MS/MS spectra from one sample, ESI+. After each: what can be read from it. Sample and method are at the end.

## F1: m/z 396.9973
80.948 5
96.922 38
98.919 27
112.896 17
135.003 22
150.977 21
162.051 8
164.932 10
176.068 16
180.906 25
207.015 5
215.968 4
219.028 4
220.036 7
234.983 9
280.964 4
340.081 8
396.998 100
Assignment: No formula scored well. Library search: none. RT 0.3 min.

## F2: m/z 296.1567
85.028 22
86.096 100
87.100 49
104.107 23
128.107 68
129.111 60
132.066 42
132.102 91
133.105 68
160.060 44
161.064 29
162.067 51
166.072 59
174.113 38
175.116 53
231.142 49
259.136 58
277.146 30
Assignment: Small ions: 132.066 C5H10NO3+, 104.107 C5H14NO+, 86.096 C5H12N+, 85.028 C4H5O2+. Possible markers: 104.107 (choline), 86.096 (leucine or isoleucine immonium). No formula scored well. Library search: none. RT 0.4 min.

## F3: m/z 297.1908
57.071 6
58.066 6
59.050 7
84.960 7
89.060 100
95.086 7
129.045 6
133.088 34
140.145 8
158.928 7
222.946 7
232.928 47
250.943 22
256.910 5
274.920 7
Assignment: Tentative composition C13H29O7+. This ion alone may not settle the call. Some main peaks are unassigned, so the spectrum may be mixed. RT 1.8 min.

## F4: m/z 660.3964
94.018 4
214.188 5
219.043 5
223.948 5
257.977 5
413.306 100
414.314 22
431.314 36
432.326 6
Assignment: Ion C33H58NO12+, likely [M+NH4]+ of C33H54O12; structure open. Some main peaks are unassigned, so the spectrum may be mixed. RT 3.9 min.

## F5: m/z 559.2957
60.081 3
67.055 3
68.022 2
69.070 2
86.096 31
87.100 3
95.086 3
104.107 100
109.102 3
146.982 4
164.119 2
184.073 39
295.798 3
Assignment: Small ions: 104.107 C5H14NO+, 86.096 C5H12N+. Possible markers: 104.107 (choline). No formula scored well. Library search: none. RT 5.1 min.

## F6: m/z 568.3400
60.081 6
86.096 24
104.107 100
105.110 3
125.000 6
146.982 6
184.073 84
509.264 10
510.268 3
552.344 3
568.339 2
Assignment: Tentatively the lipid LPC 22:6 (C30H50NO7P, [M+H]+). Confidence 0.55. RT 5.1 min.
Peak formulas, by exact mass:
568.339 C30H51NO7P+ precursor
509.264 C27H42O7P+
184.073 C5H15NO4P+
125.000 C2H6O4P+
104.107 C5H14NO+
86.096 C5H12N+
60.081 C3H10N+

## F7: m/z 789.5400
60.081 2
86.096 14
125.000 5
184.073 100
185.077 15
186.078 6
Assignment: Tentative composition C42H79NO10P+. The selected precursor is its M+1 isotope peak. Confidence 0.60. RT 5.3 min.

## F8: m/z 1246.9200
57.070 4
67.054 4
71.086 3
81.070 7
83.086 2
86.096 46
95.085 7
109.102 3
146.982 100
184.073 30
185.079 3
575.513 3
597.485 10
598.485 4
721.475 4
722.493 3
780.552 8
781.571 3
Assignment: Small ions: 95.085 C7H11+, 86.096 C5H12N+, 81.070 C6H9+. No formula scored well. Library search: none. RT 5.5 min.

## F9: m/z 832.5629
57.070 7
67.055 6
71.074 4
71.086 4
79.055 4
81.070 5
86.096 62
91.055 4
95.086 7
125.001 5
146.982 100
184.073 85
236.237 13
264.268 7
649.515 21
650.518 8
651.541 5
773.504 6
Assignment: Small ions: 95.086 C7H11+, 86.096 C5H12N+, 81.070 C6H9+, 67.055 C5H7+, 57.070 C4H9+. No formula scored well. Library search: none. RT 5.9 min.

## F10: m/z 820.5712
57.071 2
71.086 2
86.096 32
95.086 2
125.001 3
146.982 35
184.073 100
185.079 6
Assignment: Tentative composition C43H83NO11P+. Class: Glycerophospholipids. Confidence 0.63. RT 6.0 min.
Peak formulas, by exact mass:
184.073 C5H15NO4P+
86.096 C5H12N+

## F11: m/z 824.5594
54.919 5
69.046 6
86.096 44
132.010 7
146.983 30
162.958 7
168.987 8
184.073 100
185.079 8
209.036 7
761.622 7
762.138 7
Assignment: Small ions: 86.096 C5H12N+, 69.046 C3H5N2+. No formula scored well. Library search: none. RT 6.4 min.

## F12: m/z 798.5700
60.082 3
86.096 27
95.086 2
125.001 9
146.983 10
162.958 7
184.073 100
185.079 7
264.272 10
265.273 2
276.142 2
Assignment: Ion C44H81NO9P+, likely [M+H]+ of C44H80NO9P; structure open. A better scan would help confirm this. Confidence 0.78. RT 6.7 min.
Peak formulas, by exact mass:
184.073 C5H15NO4P+
146.983 C4H4O4P+
86.096 C5H12N+

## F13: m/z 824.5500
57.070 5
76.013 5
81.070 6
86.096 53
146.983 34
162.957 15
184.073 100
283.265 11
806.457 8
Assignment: Small ions: 86.096 C5H12N+, 81.070 C6H9+, 57.070 C4H9+. No formula scored well. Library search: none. RT 7.0 min.

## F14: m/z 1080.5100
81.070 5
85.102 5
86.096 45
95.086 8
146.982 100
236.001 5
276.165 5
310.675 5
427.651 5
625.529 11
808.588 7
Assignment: Small ions: 95.086 C7H11+, 86.096 C5H12N+, 85.102 C6H13+, 81.070 C6H9+. Possible markers: 86.096 (leucine or isoleucine immonium). No formula scored well. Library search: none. RT 7.4 min.

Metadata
Sample origin: Homo sapiens
Mass spectrometer: Q Exactive
Preparation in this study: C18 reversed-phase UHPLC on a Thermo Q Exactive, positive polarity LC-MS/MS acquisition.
Method: C18 RP-UHPLC, positive mode, Q Exactive
Material: blood plasma
Data set: ONR HumanStudy
MassIVE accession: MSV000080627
